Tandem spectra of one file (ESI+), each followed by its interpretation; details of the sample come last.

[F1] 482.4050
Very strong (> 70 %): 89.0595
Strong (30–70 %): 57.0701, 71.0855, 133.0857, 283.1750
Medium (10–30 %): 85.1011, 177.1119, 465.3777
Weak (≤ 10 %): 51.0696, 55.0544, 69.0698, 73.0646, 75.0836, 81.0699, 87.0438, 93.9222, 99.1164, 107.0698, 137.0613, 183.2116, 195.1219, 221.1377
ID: Neutral losses: NH3 to 465.3777. Low-mass fragments fit 133.0857 C6H13O3+, 89.0595 C4H9O2+, 85.1011 C6H13+, 71.0855 C5H11+, 69.0698 C5H9+, 57.0701 C4H9+. CE 27.5.

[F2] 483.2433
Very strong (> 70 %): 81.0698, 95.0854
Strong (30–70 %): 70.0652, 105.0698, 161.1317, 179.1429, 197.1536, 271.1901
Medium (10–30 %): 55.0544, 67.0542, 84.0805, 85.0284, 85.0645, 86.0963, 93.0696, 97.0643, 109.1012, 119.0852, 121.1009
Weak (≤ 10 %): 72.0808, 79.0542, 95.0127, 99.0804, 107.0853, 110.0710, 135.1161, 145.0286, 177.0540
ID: Low-mass fragments fit 161.1317 C12H17+, 135.1161 C10H15+, 121.1009 C9H13+, 119.0852 C9H11+, 110.0710 C5H8N3+, 109.1012 C8H13+, 107.0853 C8H11+, 105.0698 C8H9+, 99.0804 C6H11O+, 97.0643 C6H9O+, 95.0854 C7H11+, 95.0127 C5H3O2+, 93.0696 C7H9+, 86.0963 C5H12N+, 85.0645 C5H9O+, 85.0284 C4H5O2+, 84.0805 C5H10N+, 81.0698 C6H9+, 79.0542 C6H7+, 72.0808 C4H10N+, 70.0652 C4H8N+, 67.0542 C5H7+, 55.0544 C4H7+. CE 27.5.

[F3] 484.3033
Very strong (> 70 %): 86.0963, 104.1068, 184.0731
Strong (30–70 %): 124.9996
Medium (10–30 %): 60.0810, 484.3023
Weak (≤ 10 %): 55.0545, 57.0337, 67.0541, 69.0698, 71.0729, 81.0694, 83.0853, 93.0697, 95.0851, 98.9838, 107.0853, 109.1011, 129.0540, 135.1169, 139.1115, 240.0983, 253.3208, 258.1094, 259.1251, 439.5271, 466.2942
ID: Tentatively the lipid LPC 14:0;O (C22H46NO8P, [M+H]+). CE 27.5.
Peaks: 484.3023 precursor; 258.1094 C8H21NO6P+; 184.0731 C5H15NO4P+; 124.9996 C2H6O4P+; 104.1068 C5H14NO+; 98.9838 H4O4P+; 86.0963 C5H12N+; 69.0698 C5H9+; 60.0810 C3H10N+

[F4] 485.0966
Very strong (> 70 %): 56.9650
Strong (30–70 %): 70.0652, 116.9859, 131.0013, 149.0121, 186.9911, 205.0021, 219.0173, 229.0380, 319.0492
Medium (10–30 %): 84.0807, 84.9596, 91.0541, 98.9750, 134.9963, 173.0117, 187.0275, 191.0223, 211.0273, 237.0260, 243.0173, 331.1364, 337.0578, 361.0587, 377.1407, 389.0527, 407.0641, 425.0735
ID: Reads as calcium adduct ion (CaC16H28NO11Cl+). CE 27.5.

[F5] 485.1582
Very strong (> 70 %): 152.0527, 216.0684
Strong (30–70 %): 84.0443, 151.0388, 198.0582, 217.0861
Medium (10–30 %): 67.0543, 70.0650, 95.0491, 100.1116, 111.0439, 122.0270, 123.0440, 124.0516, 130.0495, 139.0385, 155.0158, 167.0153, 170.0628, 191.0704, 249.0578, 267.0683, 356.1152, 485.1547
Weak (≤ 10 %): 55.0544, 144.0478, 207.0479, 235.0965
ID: Neutral losses: C5H7NO3 to 356.1152. Low-mass fragments fit 139.0385 C7H7O3+, 130.0495 C5H8NO3+, 123.0440 C7H7O2+, 111.0439 C6H7O2+, 100.1116 C6H14N+, 95.0491 C6H7O+, 84.0443 C4H6NO+, 70.0650 C4H8N+, 67.0543 C5H7+. Ranked ion formulas (unconfirmed): C21H29N2O9S+ (score 0.49, explains 100%). CE 27.5.

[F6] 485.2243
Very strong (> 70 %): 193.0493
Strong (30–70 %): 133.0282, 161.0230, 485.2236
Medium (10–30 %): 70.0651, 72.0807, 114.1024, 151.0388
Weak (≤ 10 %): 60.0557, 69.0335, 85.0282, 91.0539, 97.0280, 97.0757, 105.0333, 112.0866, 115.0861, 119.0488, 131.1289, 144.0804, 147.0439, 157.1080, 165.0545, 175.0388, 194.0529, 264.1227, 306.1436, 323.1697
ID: Ion C21H33N4O9+, likely [M+H]+ of C21H32N4O9; structure open. CE 27.5.
Peaks: 485.2236 precursor; 306.1436 C15H20N3O4+ (C6H13NO5 lost); 193.0493 C10H9O4+; 161.0230 C9H5O3+; 151.0388 C8H7O3+; 133.0282 C8H5O2+; 131.1289 C5H15N4+; 114.1024 C5H12N3+; 85.0282 C4H5O2+; 72.0807 C4H10N+; 70.0651 C4H8N+

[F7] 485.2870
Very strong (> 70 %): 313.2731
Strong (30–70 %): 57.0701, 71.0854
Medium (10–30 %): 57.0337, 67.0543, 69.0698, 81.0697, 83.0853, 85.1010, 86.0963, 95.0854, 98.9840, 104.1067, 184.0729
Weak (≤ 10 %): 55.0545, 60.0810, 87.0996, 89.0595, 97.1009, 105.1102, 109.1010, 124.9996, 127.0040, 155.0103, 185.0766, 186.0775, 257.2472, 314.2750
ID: Low-mass fragments fit 109.1010 C8H13+, 104.1067 C5H14NO+, 97.1009 C7H13+, 95.0854 C7H11+, 86.0963 C5H12N+, 85.1010 C6H13+, 83.0853 C6H11+, 81.0697 C6H9+, 71.0854 C5H11+, 69.0698 C5H9+, 67.0543 C5H7+, 60.0810 C3H10N+, 57.0701 C4H9+, 57.0337 C3H5O+, 55.0545 C4H7+. CE 27.5.

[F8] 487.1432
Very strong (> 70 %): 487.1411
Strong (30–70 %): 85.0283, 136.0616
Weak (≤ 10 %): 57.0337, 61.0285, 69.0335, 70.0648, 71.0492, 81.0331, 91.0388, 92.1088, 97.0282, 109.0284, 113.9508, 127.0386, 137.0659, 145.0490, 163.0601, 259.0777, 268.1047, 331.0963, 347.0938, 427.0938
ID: Low-mass fragments fit 163.0601 C6H11O5+, 136.0616 C5H6N5+, 127.0386 C6H7O3+, 109.0284 C6H5O2+, 97.0282 C5H5O2+, 85.0283 C4H5O2+, 81.0331 C5H5O+, 69.0335 C4H5O+, 61.0285 C2H5O2+, 57.0337 C3H5O+. CE 27.5.

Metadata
Species named by the depositors: Triticum aestivum
MS platform: Q Exactive
Dataset: Reference metabolome of Triticum aestivum, several tissues, redundant spectra removed
